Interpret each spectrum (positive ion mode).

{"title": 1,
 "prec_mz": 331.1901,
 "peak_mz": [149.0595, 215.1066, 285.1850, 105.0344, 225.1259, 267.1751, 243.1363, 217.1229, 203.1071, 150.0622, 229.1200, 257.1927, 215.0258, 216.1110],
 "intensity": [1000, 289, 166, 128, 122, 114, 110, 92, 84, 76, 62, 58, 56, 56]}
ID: Tentatively Carnosol, CC(C)c1cc2c(c(O)c1O)C13CCCC(C)(C)C1CC2OC3=O (C20H26O4, [M+H]+). RT 396 s.
Possible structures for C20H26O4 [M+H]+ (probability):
  57% Carnosol, CC(C)c1cc2c(c(O)c1O)C13CCCC(C)(C)C1CC2OC3=O
  13% CC(C)c1cc(O)c2c(c1O)C1CC3C(C)(C)CCCC23C(=O)O1
  6% CC(C)C1=CC(=O)C2=C(CCC3C(C)(C(=O)O)CCCC23C)C1=O
  5% CC(C)c1c(O)cc2c(c1O)C1CC3C(C)(C)CCCC23C(=O)O1
  19% not listed
Fragment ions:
  285.1850: C19H25O2+ (loss of CH2O2)
  267.1751: C19H23O+ (loss of CH2O2 + H2O)
  225.1259: C16H17O+ (loss of C4H10O3)
  217.1229: C14H17O2+ (loss of C6H10O2)
  215.1066: C14H15O2+ (loss of C6H12O2)
  203.1071: C13H15O2+ (loss of C7H12O2)
  149.0595: C9H9O2+ (loss of C11H18O2)
  105.0344: C7H5O+

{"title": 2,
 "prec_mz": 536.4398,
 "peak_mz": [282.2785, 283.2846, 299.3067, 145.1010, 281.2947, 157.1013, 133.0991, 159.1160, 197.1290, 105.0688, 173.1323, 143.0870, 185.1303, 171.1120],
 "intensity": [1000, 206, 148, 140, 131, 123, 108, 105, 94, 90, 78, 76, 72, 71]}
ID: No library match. Formula: undetermined. Low-mass fragments fit 173.1323 C13H17+, 157.1013 C12H13+, 145.1010 C11H13+. RT 734 s.

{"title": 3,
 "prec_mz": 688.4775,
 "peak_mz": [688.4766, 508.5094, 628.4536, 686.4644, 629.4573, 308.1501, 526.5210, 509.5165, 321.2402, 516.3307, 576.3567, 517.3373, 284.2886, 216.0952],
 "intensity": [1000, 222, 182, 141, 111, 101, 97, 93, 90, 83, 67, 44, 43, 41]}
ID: Tentative composition C38H67NNaO8+. RT 609 s.

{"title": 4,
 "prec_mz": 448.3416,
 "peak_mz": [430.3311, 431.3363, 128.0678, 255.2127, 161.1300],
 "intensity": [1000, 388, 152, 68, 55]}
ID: Composition C27H46NO4+; not identified further. Likely class: Steroids and steroid derivatives. A better scan would help confirm this. RT 281 s.
Fragment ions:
  430.3311: C27H44NO3+ (loss of H2O)

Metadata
Source: Homo sapiens
Instrument: maXis
Preparation in this study: Standard methanol extraction of feces; C18 reversed-phase UHPLC; Bruker maXis Impact Q-TOF, positive mode LC-MS/MS.
Study design: Untargeted LC-MS/MS metabolomics of human fecal samples extracted with methanol.
Sample: method: C18 RP-UHPLC, positive mode, maXis Impact; material: feces; extract: methanol
Title: DDW fecal samples
Keywords: human, fecal
